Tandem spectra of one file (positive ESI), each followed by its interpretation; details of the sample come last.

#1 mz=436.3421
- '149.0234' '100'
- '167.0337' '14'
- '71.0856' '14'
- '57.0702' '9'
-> Ion C26H46NO4+, likely [M+NH4]+ of C26H42O4; structure open. Likely class: Benzene and substituted derivatives. Estimated probability 0.93. Retention time: 84 s.
Candidates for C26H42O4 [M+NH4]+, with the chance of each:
  11% Dinonyl phthalate, CCCCCCCCCOC(=O)c1ccccc1C(=O)OCCCCCCCCC
  5% Octyl decyl phthalate, CCCCCCCCCCOC(=O)c1ccccc1C(=O)OCCCCCCCC
  4% 1-O-heptyl 2-O-undecyl benzene-1,2-dicarboxylate, CCCCCCCCCCCOC(=O)c1ccccc1C(=O)OCCCCCCC
  3% bis(2-ethylheptyl) benzene-1,2-dicarboxylate, CCCCCC(CC)COC(=O)c1ccccc1C(=O)OCC(CC)CCCCC
  77% something else
Peak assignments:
  167.0337 C8H7O4+
  149.0234 C8H5O3+
  71.0856 C5H11+
  57.0702 C4H9+

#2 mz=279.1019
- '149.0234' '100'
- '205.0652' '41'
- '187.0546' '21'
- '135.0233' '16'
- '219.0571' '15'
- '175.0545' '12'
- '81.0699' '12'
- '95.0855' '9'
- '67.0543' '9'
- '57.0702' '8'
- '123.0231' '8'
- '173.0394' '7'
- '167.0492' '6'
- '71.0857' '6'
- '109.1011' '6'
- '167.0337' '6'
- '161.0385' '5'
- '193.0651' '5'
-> Ion formula probably C10H19N2O5S+. The call may need more than this one scan. Estimated probability 0.53. Retention time: 84 s.
Candidates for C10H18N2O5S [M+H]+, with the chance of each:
  31% gamma-Glutamylmethionine, CSCCC(NC(=O)CCC(N)C(=O)O)C(=O)O
  69% something else
Peak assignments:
  193.0651 C6H13N2O3S+ loss of C4H6O2
  175.0545 C6H11N2O2S+
  167.0492 C4H11N2O3S+
  167.0337 C8H7O4+
  161.0385 C5H9N2O2S+
  149.0234 C8H5O3+
  109.1011 C8H13+
  95.0855 C7H11+
  81.0699 C6H9+
  71.0857 C5H11+
  67.0543 C5H7+
  57.0702 C4H9+

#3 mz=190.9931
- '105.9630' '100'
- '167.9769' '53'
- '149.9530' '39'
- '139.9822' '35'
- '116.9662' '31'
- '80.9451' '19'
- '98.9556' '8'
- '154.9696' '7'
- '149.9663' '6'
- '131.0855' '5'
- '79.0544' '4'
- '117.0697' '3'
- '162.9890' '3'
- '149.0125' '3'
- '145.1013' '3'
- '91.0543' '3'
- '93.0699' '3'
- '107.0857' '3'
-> Likely inorganic or metal-containing ion. Estimated probability 0.80. Retention time: 85 s.

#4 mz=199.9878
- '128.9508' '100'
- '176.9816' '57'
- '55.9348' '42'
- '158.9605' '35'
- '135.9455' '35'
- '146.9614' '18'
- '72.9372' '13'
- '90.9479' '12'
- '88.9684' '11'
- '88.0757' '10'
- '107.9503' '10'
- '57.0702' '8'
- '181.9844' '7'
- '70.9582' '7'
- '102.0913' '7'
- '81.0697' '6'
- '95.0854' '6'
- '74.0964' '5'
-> Likely inorganic or metal-containing ion. Estimated probability 0.80. Retention time: 85 s.

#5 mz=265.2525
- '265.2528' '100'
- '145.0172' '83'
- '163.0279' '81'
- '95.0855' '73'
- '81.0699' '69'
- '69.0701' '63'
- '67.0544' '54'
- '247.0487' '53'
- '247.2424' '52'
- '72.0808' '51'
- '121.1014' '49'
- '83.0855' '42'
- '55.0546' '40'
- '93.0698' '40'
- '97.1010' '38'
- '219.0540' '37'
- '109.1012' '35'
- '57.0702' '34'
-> Losses from the precursor: H2O to 247.2424. Small ions: 121.1014 C9H13+, 109.1012 C8H13+, 97.1010 C7H13+, 95.0855 C7H11+, 93.0698 C7H9+, 83.0855 C6H11+, 81.0699 C6H9+, 69.0701 C5H9+, 67.0544 C5H7+, 57.0702 C4H9+, 55.0546 C4H7+. Retention time: 85 s.

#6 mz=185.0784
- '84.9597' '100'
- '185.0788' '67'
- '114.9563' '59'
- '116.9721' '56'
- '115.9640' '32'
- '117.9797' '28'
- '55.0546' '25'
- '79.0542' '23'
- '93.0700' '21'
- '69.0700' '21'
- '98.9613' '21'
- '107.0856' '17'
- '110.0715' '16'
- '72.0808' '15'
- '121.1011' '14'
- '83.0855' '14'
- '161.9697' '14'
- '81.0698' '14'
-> The ion is C7H14NaO4+. Much of the strong signal is not assigned to this ion. Retention time: 86 s.

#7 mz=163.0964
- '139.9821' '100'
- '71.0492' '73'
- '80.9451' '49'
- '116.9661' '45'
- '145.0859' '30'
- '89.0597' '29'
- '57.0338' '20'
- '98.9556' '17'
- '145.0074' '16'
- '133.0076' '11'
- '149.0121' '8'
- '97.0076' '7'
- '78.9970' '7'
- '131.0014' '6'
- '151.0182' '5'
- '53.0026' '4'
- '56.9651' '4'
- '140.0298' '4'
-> The ion is C7H15O4+. Much of the strong signal is not assigned to this ion. Retention time: 87 s.

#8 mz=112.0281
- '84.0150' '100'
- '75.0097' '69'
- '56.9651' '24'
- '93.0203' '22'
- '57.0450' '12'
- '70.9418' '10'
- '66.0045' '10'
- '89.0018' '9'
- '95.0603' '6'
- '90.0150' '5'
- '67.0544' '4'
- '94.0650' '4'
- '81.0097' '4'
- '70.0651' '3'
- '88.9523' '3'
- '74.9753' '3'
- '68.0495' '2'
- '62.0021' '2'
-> Not annotated. Retention time: 88 s.

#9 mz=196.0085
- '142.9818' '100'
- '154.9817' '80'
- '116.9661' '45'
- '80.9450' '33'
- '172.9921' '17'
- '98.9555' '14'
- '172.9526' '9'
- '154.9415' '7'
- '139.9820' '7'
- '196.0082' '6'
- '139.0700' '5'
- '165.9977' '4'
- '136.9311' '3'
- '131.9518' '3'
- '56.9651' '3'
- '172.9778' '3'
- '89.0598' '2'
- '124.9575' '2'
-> Likely inorganic or metal-containing ion. Estimated probability 0.80. Retention time: 88 s.

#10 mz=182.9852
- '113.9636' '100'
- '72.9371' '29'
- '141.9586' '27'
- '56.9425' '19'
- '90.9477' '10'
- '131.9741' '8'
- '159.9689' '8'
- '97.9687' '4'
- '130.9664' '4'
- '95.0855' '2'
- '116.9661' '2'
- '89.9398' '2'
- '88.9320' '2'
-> Likely inorganic or metal-containing ion. Estimated probability 0.80. Retention time: 88 s.

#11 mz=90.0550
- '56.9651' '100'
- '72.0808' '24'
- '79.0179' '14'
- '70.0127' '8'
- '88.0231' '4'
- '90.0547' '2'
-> The ion is C3H8NO2+. This scan alone may not settle the call. Much of the strong signal is not assigned to this ion. Retention time: 89 s.

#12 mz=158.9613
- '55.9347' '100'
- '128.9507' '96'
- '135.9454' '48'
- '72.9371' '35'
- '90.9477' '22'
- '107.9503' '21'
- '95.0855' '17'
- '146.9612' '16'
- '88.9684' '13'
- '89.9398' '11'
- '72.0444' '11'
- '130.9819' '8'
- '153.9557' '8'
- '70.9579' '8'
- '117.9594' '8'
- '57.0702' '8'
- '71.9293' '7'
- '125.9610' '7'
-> Likely inorganic or metal-containing ion. Estimated probability 0.80. Retention time: 89 s.

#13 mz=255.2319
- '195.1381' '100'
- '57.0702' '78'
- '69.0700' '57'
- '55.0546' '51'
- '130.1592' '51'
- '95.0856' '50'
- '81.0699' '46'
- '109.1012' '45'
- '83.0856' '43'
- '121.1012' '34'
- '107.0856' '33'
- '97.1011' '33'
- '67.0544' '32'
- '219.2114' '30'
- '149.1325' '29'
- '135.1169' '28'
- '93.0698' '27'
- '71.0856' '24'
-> The ion is C16H31O2+. Estimated probability 1.00. Retention time: 89 s.
Peak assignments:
  219.2114 C16H27+ loss of 2 H2O
  135.1169 C10H15+
  121.1012 C9H13+
  109.1012 C8H13+
  107.0856 C8H11+
  97.1011 C7H13+
  95.0856 C7H11+
  93.0698 C7H9+
  83.0856 C6H11+
  81.0699 C6H9+
  71.0856 C5H11+
  69.0700 C5H9+
  67.0544 C5H7+
  57.0702 C4H9+
  55.0546 C4H7+

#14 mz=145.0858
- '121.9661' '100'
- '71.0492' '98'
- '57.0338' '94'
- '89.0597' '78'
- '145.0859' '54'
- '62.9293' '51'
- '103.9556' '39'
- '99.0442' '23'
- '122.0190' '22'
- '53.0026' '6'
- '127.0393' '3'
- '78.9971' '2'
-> The ion is C7H13O3+. Estimated probability 1.00. Retention time: 90 s.
Candidates, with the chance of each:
  21% 1-butyrylglycerol, CCCC(=O)OCC(O)CO as [M+H-H2O]+
  3% 3-oxopropyl butanoate, CCCC(=O)OCCC=O as [M+H]+
  76% something else
Peak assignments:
  145.0859 C7H13O3+ precursor
  99.0442 C5H7O2+ loss of C2H6O
  89.0597 C4H9O2+ loss of C3H4O
  71.0492 C4H7O+ loss of C3H6O2
  57.0338 C3H5O+ loss of C4H8O2
  53.0026 C3HO+ loss of C4H12O2

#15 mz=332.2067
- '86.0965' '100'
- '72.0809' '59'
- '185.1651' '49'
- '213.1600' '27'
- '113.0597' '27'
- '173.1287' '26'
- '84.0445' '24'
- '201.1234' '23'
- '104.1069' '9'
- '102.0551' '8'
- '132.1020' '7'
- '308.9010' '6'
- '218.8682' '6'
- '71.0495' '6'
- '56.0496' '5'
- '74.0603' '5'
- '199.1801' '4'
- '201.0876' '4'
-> Small ions: 173.1287 C8H17N2O2+, 132.1020 C6H14NO2+, 113.0597 C6H9O2+, 104.1069 C5H14NO+, 102.0551 C4H8NO2+, 86.0965 C5H12N+, 84.0445 C4H6NO+, 72.0809 C4H10N+, 71.0495 C4H7O+. Often a marker: 86.0965 (leucine or isoleucine immonium), 84.0445 (glutamate or glutamine fragment); isomers are possible. Retention time: 90 s.

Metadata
Species: Mus musculus
Acquired on: Q Exactive
Preparation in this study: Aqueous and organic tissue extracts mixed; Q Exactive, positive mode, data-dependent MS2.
Extract: aqueous and organic extracts mixed
Material: oesophagus tissue
Method: Q Exactive, positive mode, ddMS2
Title: Mice GIMap Oesophagus Positive
